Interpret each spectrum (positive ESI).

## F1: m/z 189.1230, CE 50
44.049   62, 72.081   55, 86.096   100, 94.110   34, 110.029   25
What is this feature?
Likely formula C8H16N2O3 ([M+H]+, ion C8H17N2O3+). Likely class: Carboxylic acids and derivatives. (p = 0.73). Elutes at 9.8 min.
Fragment ions: 44.049 C2H6N+; 72.081 C4H10N+; 86.096 C5H12N+

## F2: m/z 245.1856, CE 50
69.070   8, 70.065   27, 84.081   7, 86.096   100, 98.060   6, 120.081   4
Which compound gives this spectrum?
[M+H]+ of C12H24N2O3; a weak lead is H-Leu-Ile-OH, CCC(C)C(NC(=O)C(N)CC(C)C)C(=O)O or something close to it. Likely class: Carboxylic acids and derivatives. (p = 0.57). Elutes at 9.8 min.
Fragment ions: 69.070 C5H9+; 70.065 C4H8N+; 84.081 C5H10N+; 86.096 C5H12N+; 98.060 C5H8NO+; 120.081 C8H10N+

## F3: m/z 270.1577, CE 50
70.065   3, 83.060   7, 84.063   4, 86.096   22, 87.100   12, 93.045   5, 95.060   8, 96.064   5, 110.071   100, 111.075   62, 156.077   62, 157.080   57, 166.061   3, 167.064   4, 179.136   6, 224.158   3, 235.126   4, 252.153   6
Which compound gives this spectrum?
Small ions: 156.077 C6H10N3O2+, 110.071 C5H8N3+, 95.060 C5H7N2+, 86.096 C5H12N+, 83.060 C4H7N2+. Commonly read as 110.071 (histidine immonium), 86.096 (leucine or isoleucine immonium), though other structures fit. Formula: undetermined. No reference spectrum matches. The spectrum may be mixed. Elutes at 9.8 min.

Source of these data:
Sample origin: Escherichia coli
Instrument: Thermo Orbitrap Exploris 240
Sample: strain: clinical isolate; treatment: untreated growth control; time: 2 h; material: culture supernatant; timepoint: 2h; sample source: E coli bacteria medium supernatant
Project: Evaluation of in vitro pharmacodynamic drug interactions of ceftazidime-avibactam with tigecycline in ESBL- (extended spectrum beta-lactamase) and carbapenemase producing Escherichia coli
